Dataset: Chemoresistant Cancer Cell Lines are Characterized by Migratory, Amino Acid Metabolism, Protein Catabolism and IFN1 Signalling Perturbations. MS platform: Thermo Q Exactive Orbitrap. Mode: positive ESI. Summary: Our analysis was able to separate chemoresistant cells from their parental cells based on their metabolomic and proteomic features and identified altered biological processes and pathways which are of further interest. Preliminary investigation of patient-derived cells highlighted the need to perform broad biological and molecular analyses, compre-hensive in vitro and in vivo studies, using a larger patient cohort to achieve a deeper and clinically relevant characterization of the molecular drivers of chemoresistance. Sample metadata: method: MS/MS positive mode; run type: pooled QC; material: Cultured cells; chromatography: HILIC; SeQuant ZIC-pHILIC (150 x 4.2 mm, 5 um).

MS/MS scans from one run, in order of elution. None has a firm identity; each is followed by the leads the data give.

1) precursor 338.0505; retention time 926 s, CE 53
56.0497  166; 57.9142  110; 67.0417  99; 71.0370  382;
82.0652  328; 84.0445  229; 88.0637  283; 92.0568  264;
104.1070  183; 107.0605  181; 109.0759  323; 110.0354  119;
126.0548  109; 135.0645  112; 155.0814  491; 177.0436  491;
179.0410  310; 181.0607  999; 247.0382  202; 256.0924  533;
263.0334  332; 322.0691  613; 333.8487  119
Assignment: By mass alone: 109.0759 C6H9N2+, 107.0605 C6H7N2+, 104.1070 C5H14NO+, 84.0445 C4H6NO+, 82.0652 C5H8N+. No confident formula. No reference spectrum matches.

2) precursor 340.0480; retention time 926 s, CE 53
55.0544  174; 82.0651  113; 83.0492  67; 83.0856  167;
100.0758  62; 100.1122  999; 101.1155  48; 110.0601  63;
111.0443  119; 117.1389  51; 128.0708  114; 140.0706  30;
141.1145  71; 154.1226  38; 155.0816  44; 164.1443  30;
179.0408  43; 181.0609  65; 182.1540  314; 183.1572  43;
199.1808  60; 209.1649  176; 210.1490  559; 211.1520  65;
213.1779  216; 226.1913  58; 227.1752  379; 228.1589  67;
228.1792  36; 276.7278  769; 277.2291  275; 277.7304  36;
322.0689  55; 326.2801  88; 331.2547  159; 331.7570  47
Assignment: By mass alone: 128.0708 C6H10NO2+, 111.0443 C6H7O2+, 100.1122 C6H14N+, 83.0856 C6H11+, 55.0544 C4H7+. No confident formula. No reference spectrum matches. The spectrum may be mixed.

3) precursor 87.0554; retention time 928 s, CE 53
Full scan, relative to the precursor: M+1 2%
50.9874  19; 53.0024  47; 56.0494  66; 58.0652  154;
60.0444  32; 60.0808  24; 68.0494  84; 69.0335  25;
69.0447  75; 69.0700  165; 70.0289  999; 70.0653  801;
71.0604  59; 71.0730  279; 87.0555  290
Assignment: Neutral losses: NH3 to 70.0289. Fragment formulas: 70.0289 C3H4NO+, 69.0447 C3H5N2+. Ion C3H7N2O+, likely [M+H]+ of C3H6N2O; structure open.

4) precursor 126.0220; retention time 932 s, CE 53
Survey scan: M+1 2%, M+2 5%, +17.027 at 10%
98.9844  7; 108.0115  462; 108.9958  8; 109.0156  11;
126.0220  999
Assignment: Neutral losses: H2O to 108.0115. Likely Taurine, NCCS(=O)(=O)O (C2H7NO3S, [M+H]+). Class: Organic sulfonic acids and derivatives. Confidence 0.79.
Structure candidates for C2H7NO3S [M+H]+, most likely first: Taurine, NCCS(=O)(=O)O: 79%; something else: 21%

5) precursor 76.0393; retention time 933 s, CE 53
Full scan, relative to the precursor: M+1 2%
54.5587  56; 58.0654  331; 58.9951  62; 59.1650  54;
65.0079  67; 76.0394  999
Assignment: Ion formula C2H6NO2+; adduct and structure open.

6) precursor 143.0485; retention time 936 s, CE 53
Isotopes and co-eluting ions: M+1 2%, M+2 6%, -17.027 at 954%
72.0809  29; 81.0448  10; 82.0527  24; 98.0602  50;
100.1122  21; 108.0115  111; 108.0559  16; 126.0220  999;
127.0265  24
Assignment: Neutral losses: NH3 to 126.0220, H2O + NH3 to 108.0115. Main product ions: 126.0220 C2H8NO3S+, 108.0115 C2H6NO2S+. Likely Taurine, NCCS(=O)(=O)O (C2H7NO3S, [M+NH4]+). Confidence 0.75.
Structure candidates for C2H7NO3S [M+NH4]+, most likely first: Taurine, NCCS(=O)(=O)O: 75%; something else: 25%

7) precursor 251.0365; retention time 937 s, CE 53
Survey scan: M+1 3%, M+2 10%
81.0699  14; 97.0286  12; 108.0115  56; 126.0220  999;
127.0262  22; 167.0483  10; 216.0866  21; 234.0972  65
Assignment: Best ion formula, uncertain: C4H15N2O6S2+. Confidence 0.87.

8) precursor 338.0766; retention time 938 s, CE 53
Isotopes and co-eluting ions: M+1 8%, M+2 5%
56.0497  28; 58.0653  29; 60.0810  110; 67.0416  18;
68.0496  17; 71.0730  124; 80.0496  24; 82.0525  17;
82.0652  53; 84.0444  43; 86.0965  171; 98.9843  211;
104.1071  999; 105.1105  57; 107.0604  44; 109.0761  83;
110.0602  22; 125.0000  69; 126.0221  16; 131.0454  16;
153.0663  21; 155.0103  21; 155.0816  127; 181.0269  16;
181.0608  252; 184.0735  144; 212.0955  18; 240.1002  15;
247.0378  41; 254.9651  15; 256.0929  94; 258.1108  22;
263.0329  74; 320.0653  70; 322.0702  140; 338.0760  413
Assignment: Ion C8H22NO9P2+, likely [M+H]+ of C8H21NO9P2; structure open. Class: Glycerophospholipids. Confidence 0.80.
Structure candidates, most likely first: C[N+](C)(C)CCOP(=O)(O)OP(=O)(O)OCC(O)CO as [M]+: 12%; C[N+](C)(C)CCOP(=O)([O-])OCC(O)COP(=O)(O)O as [M+H]+ (in silico): 12%; C[N+](C)(C)CCOP(=O)([O-])OC(CO)COP(=O)(O)O as [M+H]+ (in silico): 3%; something else: 73%

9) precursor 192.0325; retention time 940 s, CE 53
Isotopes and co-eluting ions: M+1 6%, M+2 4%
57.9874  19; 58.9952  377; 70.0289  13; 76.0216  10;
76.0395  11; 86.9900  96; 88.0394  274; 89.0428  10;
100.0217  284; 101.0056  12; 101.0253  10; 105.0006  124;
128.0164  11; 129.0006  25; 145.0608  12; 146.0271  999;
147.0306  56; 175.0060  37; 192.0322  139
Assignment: Neutral losses: CH2O2 to 146.0271. Fragments: 146.0271 C5H8NO2S+, 58.9952 C2H3S+. Tentatively 2-methyl-1,3-thiazolidine-2,4-dicarboxylic acid, CC1(C(=O)O)NC(C(=O)O)CS1 (C6H9NO4S, [M+H]+). Confidence 0.61.
Structure candidates for C6H9NO4S [M+H]+, most likely first: 2-methyl-1,3-thiazolidine-2,4-dicarboxylic acid, CC1(C(=O)O)NC(C(=O)O)CS1: 61%; 2-(carboxymethyl)-1,3-thiazolidine-4-carboxylic acid, O=C(O)CC1NC(C(=O)O)CS1: 6%; thiomorpholine-3,5-dicarboxylic acid, O=C(O)C1CSCC(C(=O)O)N1: 6%; thiomorpholine-2,5-dicarboxylic acid, O=C(O)C1CSC(C(=O)O)CN1: 5%; 2-methyl-1,3-thiazolidine-2,5-dicarboxylic acid, CC1(C(=O)O)NCC(C(=O)O)S1: 4%; something else: 18%

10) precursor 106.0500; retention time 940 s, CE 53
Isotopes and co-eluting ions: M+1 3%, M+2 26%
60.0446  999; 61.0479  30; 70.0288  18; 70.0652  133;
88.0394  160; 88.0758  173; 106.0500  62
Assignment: Neutral losses: H2O to 88.0394, CH2O2 to 60.0446. Likely SERINE, NC(CO)C(=O)O (C3H7NO3, [M+H]+). Class: Carboxylic acids and derivatives. Confidence 0.85.
Structure candidates for C3H7NO3 [M+H]+, most likely first: SERINE, NC(CO)C(=O)O: 85%; something else: 15%

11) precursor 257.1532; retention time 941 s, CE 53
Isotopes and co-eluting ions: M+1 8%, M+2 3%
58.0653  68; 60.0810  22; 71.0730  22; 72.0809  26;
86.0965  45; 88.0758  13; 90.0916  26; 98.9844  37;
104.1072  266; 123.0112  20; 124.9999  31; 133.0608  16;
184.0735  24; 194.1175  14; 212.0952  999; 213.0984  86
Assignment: Neutral losses: C2H7N to 212.0952. By mass alone: 104.1072 C5H14NO+, 58.0653 C3H8N+. No confident formula. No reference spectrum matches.

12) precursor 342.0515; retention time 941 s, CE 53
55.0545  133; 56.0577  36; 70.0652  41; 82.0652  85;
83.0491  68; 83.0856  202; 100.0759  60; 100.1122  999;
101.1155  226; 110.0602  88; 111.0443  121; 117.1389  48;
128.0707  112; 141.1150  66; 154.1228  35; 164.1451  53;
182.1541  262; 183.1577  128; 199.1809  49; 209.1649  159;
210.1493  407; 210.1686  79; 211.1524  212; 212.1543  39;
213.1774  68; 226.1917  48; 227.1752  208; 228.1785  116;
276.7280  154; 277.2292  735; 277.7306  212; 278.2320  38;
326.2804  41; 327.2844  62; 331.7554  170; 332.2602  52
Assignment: By mass alone: 128.0707 C6H10NO2+, 111.0443 C6H7O2+, 100.1122 C6H14N+, 83.0856 C6H11+, 55.0545 C4H7+. No confident formula. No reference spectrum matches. The spectrum may be mixed.

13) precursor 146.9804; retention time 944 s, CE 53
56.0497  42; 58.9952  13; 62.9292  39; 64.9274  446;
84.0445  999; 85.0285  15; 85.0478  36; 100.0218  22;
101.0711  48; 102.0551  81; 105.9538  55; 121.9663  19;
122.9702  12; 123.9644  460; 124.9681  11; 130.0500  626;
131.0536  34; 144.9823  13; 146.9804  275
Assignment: No confident formula. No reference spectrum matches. The spectrum may be mixed.

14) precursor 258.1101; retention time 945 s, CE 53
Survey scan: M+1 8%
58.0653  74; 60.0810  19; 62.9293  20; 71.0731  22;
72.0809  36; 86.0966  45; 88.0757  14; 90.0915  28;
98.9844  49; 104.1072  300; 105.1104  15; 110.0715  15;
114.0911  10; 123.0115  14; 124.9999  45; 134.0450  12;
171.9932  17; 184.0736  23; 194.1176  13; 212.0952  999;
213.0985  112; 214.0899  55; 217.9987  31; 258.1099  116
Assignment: Assigned ions: 124.9999 C2H6O4P+, 104.1072 C5H14NO+, 98.9844 H4O4P+, 86.0966 C5H12N+, 58.0653 C3H8N+. Ion formula C8H21NO6P+; adduct and structure open. Some main peaks are unassigned, so the spectrum may be mixed.

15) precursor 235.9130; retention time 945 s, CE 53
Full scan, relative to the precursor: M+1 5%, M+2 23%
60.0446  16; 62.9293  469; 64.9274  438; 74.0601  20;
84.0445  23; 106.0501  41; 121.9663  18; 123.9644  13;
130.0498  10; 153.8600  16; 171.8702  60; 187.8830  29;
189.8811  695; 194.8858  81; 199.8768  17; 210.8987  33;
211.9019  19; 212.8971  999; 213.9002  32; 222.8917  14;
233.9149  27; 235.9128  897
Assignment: Reads as inorganic or metal-containing ion. Confidence 0.80.

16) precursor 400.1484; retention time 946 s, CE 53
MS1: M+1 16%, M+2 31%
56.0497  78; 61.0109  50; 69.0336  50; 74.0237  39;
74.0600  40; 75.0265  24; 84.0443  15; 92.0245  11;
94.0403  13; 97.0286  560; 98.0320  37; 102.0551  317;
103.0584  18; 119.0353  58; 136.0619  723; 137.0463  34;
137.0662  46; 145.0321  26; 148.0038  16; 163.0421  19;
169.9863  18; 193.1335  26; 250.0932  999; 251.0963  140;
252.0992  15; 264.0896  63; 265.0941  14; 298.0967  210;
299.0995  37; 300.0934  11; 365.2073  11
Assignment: Ion formula C15H23N6O5S+; adduct and structure open. Class: 5'-deoxyribonucleosides. The selected precursor is its M+1 isotope peak. Confidence 0.98.
